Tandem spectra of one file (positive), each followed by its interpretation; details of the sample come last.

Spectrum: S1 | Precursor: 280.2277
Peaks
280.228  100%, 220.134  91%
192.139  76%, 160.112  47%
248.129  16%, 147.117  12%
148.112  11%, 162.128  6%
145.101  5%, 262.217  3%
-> Fragments with one fitting formula: 162.128 C11H16N+, 148.112 C10H14N+, 147.117 C11H15+. Retention 8.0 min.

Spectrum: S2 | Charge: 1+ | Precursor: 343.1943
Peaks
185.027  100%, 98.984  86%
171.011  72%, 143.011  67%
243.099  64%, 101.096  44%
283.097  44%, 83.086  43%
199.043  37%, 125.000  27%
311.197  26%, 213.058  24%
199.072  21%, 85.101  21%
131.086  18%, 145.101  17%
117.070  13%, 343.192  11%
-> C18H31O4S+; most likely C18H30O4S as [M+H]+. No structure assigned. A better scan would help confirm this. Confidence 0.89. Retention 8.1 min.
Ranked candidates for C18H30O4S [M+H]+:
  O=S(=O)(O)c1ccc(CCCCCCCCCCCCO)cc1 (in silico) (0.10)
  something else (0.90)
Peak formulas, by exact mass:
  m/z 83.086 C6H11+
  m/z 85.101 C6H13+
  m/z 101.096 C6H13O+
  m/z 117.070 C9H9+
  m/z 131.086 C10H11+
  m/z 145.101 C11H13+
  m/z 171.011 C7H7O3S+
  m/z 185.027 C8H9O3S+
  m/z 199.043 C9H11O3S+
  m/z 213.058 C10H13O3S+
  m/z 343.192 C18H31O4S+ precursor

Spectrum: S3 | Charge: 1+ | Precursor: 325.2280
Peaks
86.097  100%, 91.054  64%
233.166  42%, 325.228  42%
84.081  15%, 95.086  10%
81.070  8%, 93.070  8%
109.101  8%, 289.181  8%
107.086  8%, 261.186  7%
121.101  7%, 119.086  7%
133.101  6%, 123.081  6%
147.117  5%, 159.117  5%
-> Likely Denatonium, CC[N+](CC)(CC(=O)Nc1c(C)cccc1C)Cc1ccccc1 (C21H29N2O, [M]+). Confidence 0.80. Retention 8.3 min.
Ranked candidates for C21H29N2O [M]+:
  Denatonium, CC[N+](CC)(CC(=O)Nc1c(C)cccc1C)Cc1ccccc1 (0.80)
  something else (0.20)
Peak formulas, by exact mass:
  m/z 81.070 C6H9+
  m/z 84.081 C5H10N+
  m/z 86.097 C5H12N+
  m/z 91.054 C7H7+ benzyl/tropylium
  m/z 93.070 C7H9+
  m/z 95.086 C7H11+
  m/z 107.086 C8H11+
  m/z 109.101 C8H13+
  m/z 119.086 C9H11+
  m/z 121.101 C9H13+
  m/z 123.081 C8H11O+
  m/z 147.117 C11H15+
  m/z 159.117 C12H15+
  m/z 233.166 C14H21N2O+ (C7H8 lost)
  m/z 325.228 C21H29N2O+ precursor

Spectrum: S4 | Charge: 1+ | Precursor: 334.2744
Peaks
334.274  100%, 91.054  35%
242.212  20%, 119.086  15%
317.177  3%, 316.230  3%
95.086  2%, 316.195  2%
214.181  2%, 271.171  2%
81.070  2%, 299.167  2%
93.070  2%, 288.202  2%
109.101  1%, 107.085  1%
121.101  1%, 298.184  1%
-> C21H36NO2+; most likely C21H36NO2 as [M]+. No structure assigned. Confidence 0.87. Retention 8.9 min.
Ranked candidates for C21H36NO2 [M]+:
  C[N+](C)(CCCCCCCCCCCC(=O)O)Cc1ccccc1 (in silico) (0.19)
  benzyl-(2-decoxy-2-oxoethyl)-dimethylazanium, CCCCCCCCCCOC(=O)C[N+](C)(C)Cc1ccccc1 (0.05)
  something else (0.76)
Peak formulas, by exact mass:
  m/z 81.070 C6H9+
  m/z 91.054 C7H7+
  m/z 93.070 C7H9+
  m/z 95.086 C7H11+
  m/z 119.086 C9H11+
  m/z 214.181 C12H24NO2+
  m/z 242.212 C14H28NO2+ (C7H8 lost)
  m/z 334.274 C21H36NO2+ precursor

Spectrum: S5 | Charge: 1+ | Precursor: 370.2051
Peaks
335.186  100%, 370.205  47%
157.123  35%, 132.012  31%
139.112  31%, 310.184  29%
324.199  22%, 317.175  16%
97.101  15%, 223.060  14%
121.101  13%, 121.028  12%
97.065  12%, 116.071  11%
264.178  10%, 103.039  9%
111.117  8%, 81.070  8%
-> Ion formula C19H32NO4S+; adduct and structure open. A better scan would help confirm this. Confidence 0.92. Retention 9.0 min.
Peak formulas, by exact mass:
  m/z 81.070 C6H9+
  m/z 97.065 C6H9O+
  m/z 97.101 C7H13+
  m/z 103.039 C4H7O3+
  m/z 111.117 C8H15+
  m/z 116.071 C5H10NO2+
  m/z 121.028 C7H5O2+
  m/z 121.101 C9H13+
  m/z 132.012 C4H6NO2S+
  m/z 139.112 C9H15O+
  m/z 157.123 C9H17O2+
  m/z 264.178 C16H26NS+
  m/z 310.184 C17H28NO2S+ (C2H4O2 lost)
  m/z 324.199 C18H30NO2S+ (CH2O2 lost)
  m/z 370.205 C19H32NO4S+ precursor

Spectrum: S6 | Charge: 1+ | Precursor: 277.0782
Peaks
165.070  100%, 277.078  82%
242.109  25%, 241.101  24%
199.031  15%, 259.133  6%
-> [M+H-H2O]+ of C19H15ClO; best candidate, uncertain: (2-Chlorophenyl)diphenylmethanol, OC(c1ccccc1)(c1ccccc1)c1ccccc1Cl. Confidence 0.67. Retention 9.2 min.
Ranked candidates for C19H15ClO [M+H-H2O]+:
  (2-Chlorophenyl)diphenylmethanol, OC(c1ccccc1)(c1ccccc1)c1ccccc1Cl (0.67)
  (4-chlorophenyl)-diphenylmethanol, OC(c1ccccc1)(c1ccccc1)c1ccc(Cl)cc1 (0.03)
  something else (0.30)
Peak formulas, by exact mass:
  m/z 165.070 C13H9+
  m/z 199.031 C13H8Cl+ (C6H6 lost)
  m/z 241.101 C19H13+ (HCl lost)
  m/z 242.109 C19H14+•
  m/z 277.078 C19H14Cl+ precursor

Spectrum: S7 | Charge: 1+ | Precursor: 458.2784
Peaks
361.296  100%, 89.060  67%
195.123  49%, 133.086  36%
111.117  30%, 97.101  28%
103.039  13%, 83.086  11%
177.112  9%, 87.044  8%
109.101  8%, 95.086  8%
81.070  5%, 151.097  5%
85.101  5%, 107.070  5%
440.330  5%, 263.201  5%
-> Fragments with one fitting formula: 151.097 C6H15O4+, 111.117 C8H15+, 109.101 C8H13+, 103.039 C4H7O3+, 97.101 C7H13+, 95.086 C7H11+, 89.060 C4H9O2+, 87.044 C4H7O2+, 85.101 C6H13+, 83.086 C6H11+, 81.070 C6H9+. Possible markers: 89.060 (polyethylene glycol unit). Ranked ion formulas (unconfirmed): C20H44NO8S+ 0.12. Retention 9.4 min.

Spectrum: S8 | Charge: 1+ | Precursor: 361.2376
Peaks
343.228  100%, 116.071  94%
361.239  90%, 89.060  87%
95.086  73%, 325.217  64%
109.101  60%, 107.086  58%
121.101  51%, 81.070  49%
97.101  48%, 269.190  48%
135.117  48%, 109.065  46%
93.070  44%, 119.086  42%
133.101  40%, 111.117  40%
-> C22H33O4+; most likely C22H32O4 as [M+H]+. No structure assigned. Confidence 0.82. Retention 9.4 min.
Peak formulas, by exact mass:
  m/z 81.070 C6H9+
  m/z 93.070 C7H9+
  m/z 95.086 C7H11+
  m/z 97.101 C7H13+
  m/z 107.086 C8H11+
  m/z 109.065 C7H9O+
  m/z 109.101 C8H13+
  m/z 111.117 C8H15+
  m/z 119.086 C9H11+
  m/z 121.101 C9H13+
  m/z 135.117 C10H15+
  m/z 269.190 C19H25O+ (C3H8O3 lost)
  m/z 325.217 C22H29O2+ (2 H2O lost)
  m/z 343.228 C22H31O3+ (H2O lost)
  m/z 361.239 C22H33O4+ precursor

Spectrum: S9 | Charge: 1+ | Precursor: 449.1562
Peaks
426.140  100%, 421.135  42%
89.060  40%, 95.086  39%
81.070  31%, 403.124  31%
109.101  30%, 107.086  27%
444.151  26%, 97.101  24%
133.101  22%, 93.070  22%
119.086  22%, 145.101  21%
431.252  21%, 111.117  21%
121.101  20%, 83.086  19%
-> Fragments with one fitting formula: 145.101 C11H13+, 121.101 C9H13+, 119.086 C9H11+, 111.117 C8H15+, 109.101 C8H13+, 107.086 C8H11+, 97.101 C7H13+, 95.086 C7H11+, 93.070 C7H9+, 89.060 C4H9O2+, 83.086 C6H11+, 81.070 C6H9+. Possible markers: 89.060 (polyethylene glycol unit). Retention 9.4 min.

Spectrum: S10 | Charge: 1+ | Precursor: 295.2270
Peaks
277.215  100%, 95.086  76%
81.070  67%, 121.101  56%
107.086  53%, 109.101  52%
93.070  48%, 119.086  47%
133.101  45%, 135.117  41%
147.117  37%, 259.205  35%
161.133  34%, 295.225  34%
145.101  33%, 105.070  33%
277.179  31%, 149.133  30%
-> Ion formula C18H31O3+; adduct and structure open. Confidence 1.00. Retention 9.6 min.
Peak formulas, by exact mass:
  m/z 81.070 C6H9+
  m/z 93.070 C7H9+
  m/z 95.086 C7H11+
  m/z 105.070 C8H9+
  m/z 107.086 C8H11+
  m/z 109.101 C8H13+
  m/z 119.086 C9H11+
  m/z 121.101 C9H13+
  m/z 135.117 C10H15+
  m/z 145.101 C11H13+
  m/z 147.117 C11H15+
  m/z 149.133 C11H17+
  m/z 161.133 C12H17+
  m/z 295.225 C18H31O3+ precursor

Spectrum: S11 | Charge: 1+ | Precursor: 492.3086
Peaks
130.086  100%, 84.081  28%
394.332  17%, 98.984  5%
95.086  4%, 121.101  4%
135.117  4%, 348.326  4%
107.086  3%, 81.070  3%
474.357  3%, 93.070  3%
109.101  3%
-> Losses from the precursor: H3PO4 to 394.332. Ranked ion formulas (unconfirmed): C24H47NO7P+ 0.57. If right, neutral C24H46NO7P, [M+H]+. Under C24H47NO7P+: main product ions: 394.332 C24H44NO3+, 130.086 C6H12NO2+, 98.984 H4O4P+, 95.086 C7H11+, 84.081 C5H10N+. Retention 9.8 min.

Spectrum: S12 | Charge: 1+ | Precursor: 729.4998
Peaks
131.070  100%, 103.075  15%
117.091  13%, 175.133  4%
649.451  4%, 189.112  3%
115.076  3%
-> C36H73O14+; most likely C36H72O14 as [M+H]+. No structure assigned. Confidence 0.84. Retention 9.8 min.
Ranked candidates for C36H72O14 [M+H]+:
  CC(O)COC(C)COC(C)COC(C)COC(C)COC(C)COC(C)COC(C)COC(C)COC(C)COC(C)COCCC(=O)O (0.08)
  CC(O)COC(C)COC(C)COC(C)COC(C)COC(C)COC(C)COC(C)COC(C)COC(C)COC(C)COC(C)C(=O)O (in silico) (0.06)
  something else (0.86)
Peak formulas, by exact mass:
  m/z 103.075 C5H11O2+
  m/z 117.091 C6H13O2+
  m/z 131.070 C6H11O3+
  m/z 175.133 C9H19O3+

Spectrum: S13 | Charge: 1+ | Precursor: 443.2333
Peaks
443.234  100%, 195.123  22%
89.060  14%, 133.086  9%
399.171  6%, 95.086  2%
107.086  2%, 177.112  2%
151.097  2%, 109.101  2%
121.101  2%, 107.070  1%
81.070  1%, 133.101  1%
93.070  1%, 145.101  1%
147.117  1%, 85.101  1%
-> Fragments with one fitting formula: 151.097 C6H15O4+, 121.101 C9H13+, 109.101 C8H13+, 107.086 C8H11+, 107.070 C4H11O3+, 95.086 C7H11+, 93.070 C7H9+, 89.060 C4H9O2+, 81.070 C6H9+. Possible markers: 89.060 (polyethylene glycol unit). Ranked ion formulas (unconfirmed): C20H35N4O5S+ 0.11. Retention 9.9 min.

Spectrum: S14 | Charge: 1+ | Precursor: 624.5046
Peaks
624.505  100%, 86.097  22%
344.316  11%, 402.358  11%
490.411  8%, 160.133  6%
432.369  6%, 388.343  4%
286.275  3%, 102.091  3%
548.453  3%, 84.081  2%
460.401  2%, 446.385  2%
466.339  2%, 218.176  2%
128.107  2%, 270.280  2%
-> Fragments with one fitting formula: 160.133 C8H18NO2+, 128.107 C7H14NO+, 102.091 C5H12NO+, 86.097 C5H12N+, 84.081 C5H10N+. Possible markers: 86.097 (leucine or isoleucine immonium). Ranked ion formulas (unconfirmed): C33H70NO9+ 0.50. Retention 10.0 min.

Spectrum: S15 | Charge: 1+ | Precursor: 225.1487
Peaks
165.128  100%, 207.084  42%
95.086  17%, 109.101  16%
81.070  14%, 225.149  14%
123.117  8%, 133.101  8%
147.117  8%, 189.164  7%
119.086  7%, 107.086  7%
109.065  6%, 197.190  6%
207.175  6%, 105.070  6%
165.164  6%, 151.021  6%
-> C13H21O3+; most likely C13H20O3 as [M+H]+. No structure assigned. Confidence 0.74. Retention 10.1 min.
Peak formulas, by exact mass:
  m/z 81.070 C6H9+
  m/z 95.086 C7H11+
  m/z 105.070 C8H9+
  m/z 107.086 C8H11+
  m/z 109.065 C7H9O+
  m/z 109.101 C8H13+
  m/z 119.086 C9H11+
  m/z 123.117 C9H15+
  m/z 147.117 C11H15+ (C2H6O3 lost)
  m/z 165.128 C11H17O+ (C2H4O2 lost)
  m/z 225.149 C13H21O3+ precursor

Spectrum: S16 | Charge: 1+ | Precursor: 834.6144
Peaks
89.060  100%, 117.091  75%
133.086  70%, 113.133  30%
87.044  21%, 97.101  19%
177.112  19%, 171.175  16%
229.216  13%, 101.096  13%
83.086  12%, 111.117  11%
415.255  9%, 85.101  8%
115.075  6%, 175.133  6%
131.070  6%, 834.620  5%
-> Tentatively CCCCCCCCCCCCCOCCOCCOCCOCCOCCOCCOCCOCCOCCOCCOCCOCCOCCOCCO or a related isomer (C41H84O15, [M+NH4]+). Confidence 0.50. Retention 10.8 min.
Ranked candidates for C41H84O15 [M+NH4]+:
  CCCCCCCCCCCCCOCCOCCOCCOCCOCCOCCOCCOCCOCCOCCOCCOCCOCCOCCO (0.37)
  CC(C)CCCCCCCCCCOCCOCCOCCOCCOCCOCCOCCOCCOCCOCCOCCOCCOCCOCCO (0.05)
  something else (0.58)
Peak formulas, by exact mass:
  m/z 83.086 C6H11+
  m/z 85.101 C6H13+
  m/z 87.044 C4H7O2+
  m/z 89.060 C4H9O2+
  m/z 97.101 C7H13+
  m/z 101.096 C6H13O+
  m/z 111.117 C8H15+
  m/z 113.133 C8H17+
  m/z 115.075 C6H11O2+
  m/z 117.091 C6H13O2+
  m/z 131.070 C6H11O3+
  m/z 171.175 C11H23O+
  m/z 175.133 C9H19O3+
  m/z 177.112 C8H17O4+
  m/z 229.216 C14H29O2+
  m/z 415.255 C18H39O10+
  m/z 834.620 C41H88NO15+ precursor

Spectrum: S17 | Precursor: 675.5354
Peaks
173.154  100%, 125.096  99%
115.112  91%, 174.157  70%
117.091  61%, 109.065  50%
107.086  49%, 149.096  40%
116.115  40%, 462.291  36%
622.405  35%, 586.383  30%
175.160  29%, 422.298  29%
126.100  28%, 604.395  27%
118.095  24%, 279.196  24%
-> Fragments with one fitting formula: 173.154 C10H21O2+, 149.096 C10H13O+, 125.096 C8H13O+, 117.091 C6H13O2+, 115.112 C7H15O+, 109.065 C7H9O+, 107.086 C8H11+. Ranked ion formulas (unconfirmed): C45H71O4+ 0.19. Retention 10.9 min.

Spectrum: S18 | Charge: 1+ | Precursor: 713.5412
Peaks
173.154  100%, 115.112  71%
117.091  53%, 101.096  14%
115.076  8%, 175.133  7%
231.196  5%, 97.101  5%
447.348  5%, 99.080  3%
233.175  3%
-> Tentative composition C37H77O12+. This ion alone may not settle the call. Confidence 0.89. Retention 11.1 min.
Peak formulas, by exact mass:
  m/z 97.101 C7H13+
  m/z 101.096 C6H13O+
  m/z 115.076 C6H11O2+
  m/z 115.112 C7H15O+
  m/z 117.091 C6H13O2+
  m/z 173.154 C10H21O2+
  m/z 175.133 C9H19O3+
  m/z 231.196 C13H27O3+

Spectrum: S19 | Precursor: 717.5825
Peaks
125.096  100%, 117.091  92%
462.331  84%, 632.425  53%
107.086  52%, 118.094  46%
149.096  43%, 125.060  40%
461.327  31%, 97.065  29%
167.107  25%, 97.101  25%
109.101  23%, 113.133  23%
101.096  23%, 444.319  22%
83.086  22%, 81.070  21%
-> Fragments with one fitting formula: 167.107 C10H15O2+, 149.096 C10H13O+, 125.096 C8H13O+, 125.060 C7H9O2+, 117.091 C6H13O2+, 113.133 C8H17+, 109.101 C8H13+, 107.086 C8H11+, 101.096 C6H13O+, 97.101 C7H13+, 97.065 C6H9O+, 83.086 C6H11+, 81.070 C6H9+. Retention 11.8 min.

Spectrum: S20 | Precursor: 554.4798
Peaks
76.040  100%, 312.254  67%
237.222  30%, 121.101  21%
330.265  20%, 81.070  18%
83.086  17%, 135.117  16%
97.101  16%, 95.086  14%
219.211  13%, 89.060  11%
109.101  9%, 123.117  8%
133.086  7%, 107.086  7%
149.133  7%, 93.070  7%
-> Tentatively CC(C)CCCCCCCCCCCC(=O)OC(CCCCCCCCCCC(C)C)CC(=O)NCC(=O)O or a related isomer (C33H63NO5, [M+H]+). Confidence 0.52. Retention 12.8 min.
Ranked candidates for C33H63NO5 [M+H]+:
  Topostin B-553, CCCCCCCCCCCCCC(CC(=O)NCC(=O)O)OC(=O)CCCCCCCCCCCC(C)C (0.15)
  CC(C)CCCCCCCCCCCC(=O)OC(CCCCCCCCCCC(C)C)CC(=O)NCC(=O)O (0.12)
  something else (0.73)
Peak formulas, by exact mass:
  m/z 76.040 C2H6NO2+
  m/z 81.070 C6H9+
  m/z 83.086 C6H11+
  m/z 93.070 C7H9+
  m/z 95.086 C7H11+
  m/z 97.101 C7H13+
  m/z 107.086 C8H11+
  m/z 109.101 C8H13+
  m/z 121.101 C9H13+
  m/z 123.117 C9H15+
  m/z 135.117 C10H15+
  m/z 149.133 C11H17+
  m/z 219.211 C16H27+
  m/z 237.222 C16H29O+
  m/z 312.254 C18H34NO3+
  m/z 330.265 C18H36NO4+

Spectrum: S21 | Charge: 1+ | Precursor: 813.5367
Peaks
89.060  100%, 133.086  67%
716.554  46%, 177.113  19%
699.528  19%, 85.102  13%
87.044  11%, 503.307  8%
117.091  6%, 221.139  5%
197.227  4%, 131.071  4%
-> Fragments with one fitting formula: 117.091 C6H13O2+, 89.060 C4H9O2+, 87.044 C4H7O2+, 85.102 C6H13+. Possible markers: 89.060 (polyethylene glycol unit). Retention 12.8 min.

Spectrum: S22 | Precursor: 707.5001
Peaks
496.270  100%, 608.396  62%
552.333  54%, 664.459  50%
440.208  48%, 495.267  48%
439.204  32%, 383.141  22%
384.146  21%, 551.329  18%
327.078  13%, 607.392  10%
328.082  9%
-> Ranked ion formulas (unconfirmed): C43H67N2O6+ 0.15. Retention 13.1 min.

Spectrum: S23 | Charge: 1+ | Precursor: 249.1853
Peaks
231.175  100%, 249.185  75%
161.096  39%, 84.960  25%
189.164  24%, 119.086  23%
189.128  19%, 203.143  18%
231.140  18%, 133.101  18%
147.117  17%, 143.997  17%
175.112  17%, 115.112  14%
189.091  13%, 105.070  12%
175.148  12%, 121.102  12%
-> C16H25O2+; most likely C16H24O2 as [M+H]+. No structure assigned. Confidence 0.80. Retention 13.2 min.
Peak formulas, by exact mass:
  m/z 105.070 C8H9+
  m/z 115.112 C7H15O+
  m/z 119.086 C9H11+
  m/z 121.102 C9H13+
  m/z 147.117 C11H15+
  m/z 161.096 C11H13O+ (C5H12O lost)
  m/z 175.112 C12H15O+ (C4H10O lost)
  m/z 175.148 C13H19+ (C3H6O2 lost)
  m/z 189.128 C13H17O+ (C3H8O lost)
  m/z 189.164 C14H21+ (C2H4O2 lost)
  m/z 203.143 C14H19O+ (C2H6O lost)
  m/z 231.175 C16H23O+ (H2O lost)
  m/z 249.185 C16H25O2+ precursor

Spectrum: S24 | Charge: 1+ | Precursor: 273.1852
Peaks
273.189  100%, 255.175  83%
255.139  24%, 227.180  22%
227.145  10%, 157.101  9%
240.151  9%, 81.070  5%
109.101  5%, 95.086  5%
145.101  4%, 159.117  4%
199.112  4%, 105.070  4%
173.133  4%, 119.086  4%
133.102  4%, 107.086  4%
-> Losses from the precursor: H2O to 255.175, CH2O2 to 227.180. Ranked ion formulas (unconfirmed): C18H25O2+ 0.95. Under C18H25O2+: main product ions: 255.175 C18H23O+, 227.180 C17H23+, 199.112 C14H15O+, 173.133 C13H17+, 159.117 C12H15+, 157.101 C12H13+, 145.101 C11H13+, 119.086 C9H11+, 109.101 C8H13+, 107.086 C8H11+, 105.070 C8H9+, 95.086 C7H11+, 81.070 C6H9+. Retention 14.4 min.

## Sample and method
Source given for the study: environmental samples
MS platform: Q Exactive
Material: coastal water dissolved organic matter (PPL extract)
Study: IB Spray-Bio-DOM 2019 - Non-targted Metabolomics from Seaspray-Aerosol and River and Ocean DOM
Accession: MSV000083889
